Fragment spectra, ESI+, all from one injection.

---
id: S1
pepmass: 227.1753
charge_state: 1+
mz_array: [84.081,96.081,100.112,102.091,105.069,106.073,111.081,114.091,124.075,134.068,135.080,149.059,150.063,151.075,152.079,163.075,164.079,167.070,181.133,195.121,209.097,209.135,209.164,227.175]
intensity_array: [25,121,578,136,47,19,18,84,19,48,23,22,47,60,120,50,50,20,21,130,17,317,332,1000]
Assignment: Small ions: 114.091 C6H12NO+, 105.069 C8H9+, 102.091 C5H12NO+, 100.112 C6H14N+, 96.081 C6H10N+. Elutes at 2.6 min.

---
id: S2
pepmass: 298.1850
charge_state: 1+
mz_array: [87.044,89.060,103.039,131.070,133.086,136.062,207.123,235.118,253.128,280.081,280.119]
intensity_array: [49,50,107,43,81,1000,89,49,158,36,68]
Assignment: Small ions: 133.086 C6H13O3+. Elutes at 2.6 min.

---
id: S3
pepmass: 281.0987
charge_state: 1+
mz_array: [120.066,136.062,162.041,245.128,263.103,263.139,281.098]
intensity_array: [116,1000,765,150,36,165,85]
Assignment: Small ions: 162.041 C6H4N5O+, 136.062 C5H6N5+, 120.066 C4H10NO3+. Elutes at 2.6 min.

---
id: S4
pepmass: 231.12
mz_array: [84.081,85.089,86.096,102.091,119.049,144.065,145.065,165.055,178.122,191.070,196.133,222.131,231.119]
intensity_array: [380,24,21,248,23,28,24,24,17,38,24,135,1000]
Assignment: Small ions: 102.091 C5H12NO+, 86.096 C5H12N+, 84.081 C5H10N+. Elutes at 2.6 min.

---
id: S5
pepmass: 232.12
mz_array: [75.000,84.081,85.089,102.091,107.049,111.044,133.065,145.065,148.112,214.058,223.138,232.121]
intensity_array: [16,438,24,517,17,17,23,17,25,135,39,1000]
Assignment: Small ions: 102.091 C5H12NO+, 84.081 C5H10N+. Elutes at 2.5 min.

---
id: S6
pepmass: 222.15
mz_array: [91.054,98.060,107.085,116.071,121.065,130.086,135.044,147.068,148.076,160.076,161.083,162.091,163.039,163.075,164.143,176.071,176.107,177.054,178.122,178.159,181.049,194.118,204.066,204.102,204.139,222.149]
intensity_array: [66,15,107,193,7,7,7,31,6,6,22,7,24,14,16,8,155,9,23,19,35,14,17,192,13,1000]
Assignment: Small ions: 164.143 C11H18N+, 116.071 C5H10NO2+, 107.085 C8H11+, 98.060 C5H8NO+, 91.054 C7H7+. Elutes at 2.6 min.

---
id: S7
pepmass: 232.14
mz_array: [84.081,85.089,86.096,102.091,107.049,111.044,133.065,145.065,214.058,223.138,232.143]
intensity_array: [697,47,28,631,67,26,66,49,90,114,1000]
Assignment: Not annotated. Elutes at 2.6 min.

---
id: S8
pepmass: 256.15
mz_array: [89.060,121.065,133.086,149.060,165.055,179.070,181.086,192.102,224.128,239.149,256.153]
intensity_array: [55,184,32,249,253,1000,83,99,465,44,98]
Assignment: Small ions: 89.060 C4H9O2+. Elutes at 2.6 min.

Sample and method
Source given for the study: environmental samples
MS platform: Q Exactive
Preparation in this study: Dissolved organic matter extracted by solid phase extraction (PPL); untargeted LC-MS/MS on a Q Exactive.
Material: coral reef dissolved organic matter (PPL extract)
Extract: solid phase extraction PPL
Setting: coral reef incubation experiment
Project: Coral reef DOM - REACTOME Hawaii 2017
